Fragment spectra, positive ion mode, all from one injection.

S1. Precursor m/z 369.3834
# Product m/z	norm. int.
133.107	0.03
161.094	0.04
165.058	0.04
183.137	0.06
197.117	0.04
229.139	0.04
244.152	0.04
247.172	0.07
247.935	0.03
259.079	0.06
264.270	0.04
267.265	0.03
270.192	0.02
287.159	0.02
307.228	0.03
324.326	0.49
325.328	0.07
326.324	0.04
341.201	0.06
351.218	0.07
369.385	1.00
C23H49N2O+; most likely C23H48N2O as [M+H]+. No structure assigned. Confidence 0.70. Retention time: 6.3 min.
Peak formulas, by exact mass: 324.326 C21H42NO+ (C2H7N lost) | 369.385 C23H49N2O+ (precursor)
Structure candidates for C23H48N2O [M+H]+, most likely first: Stearamidopropyl dimethylamine, CCCCCCCCCCCCCCCCCC(=O)NCCCN(C)C: 0.30 | N-[3-(dimethylamino)propyl]-16-methylheptadecanamide, CC(C)CCCCCCCCCCCCCCC(=O)NCCCN(C)C: 0.22 | N-[1-(dimethylamino)propan-2-yl]octadecanamide, CCCCCCCCCCCCCCCCCC(=O)NC(C)CN(C)C: 0.03 | not listed: 0.45

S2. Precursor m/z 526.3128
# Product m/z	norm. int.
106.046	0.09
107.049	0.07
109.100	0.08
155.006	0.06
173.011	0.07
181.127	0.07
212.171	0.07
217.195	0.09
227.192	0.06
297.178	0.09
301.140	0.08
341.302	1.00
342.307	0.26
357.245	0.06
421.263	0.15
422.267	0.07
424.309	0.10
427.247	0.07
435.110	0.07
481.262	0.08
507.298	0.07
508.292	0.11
The ion is C24H49NO9P+. This scan alone may not settle the call. Retention time: 6.3 min.

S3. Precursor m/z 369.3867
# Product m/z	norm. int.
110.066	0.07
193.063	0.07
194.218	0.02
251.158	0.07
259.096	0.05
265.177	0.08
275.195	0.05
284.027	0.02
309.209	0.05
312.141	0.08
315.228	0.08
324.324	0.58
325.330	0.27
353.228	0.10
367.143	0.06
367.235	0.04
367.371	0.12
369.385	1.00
The ion is C23H49N2O+. This scan alone may not settle the call. Retention time: 6.3 min.

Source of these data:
Sample origin: Homo sapiens
Acquired on: maXis
Preparation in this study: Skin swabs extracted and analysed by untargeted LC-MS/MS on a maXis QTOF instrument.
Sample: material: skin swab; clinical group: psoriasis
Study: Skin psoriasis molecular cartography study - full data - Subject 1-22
Tags: Skin, Psoriasis
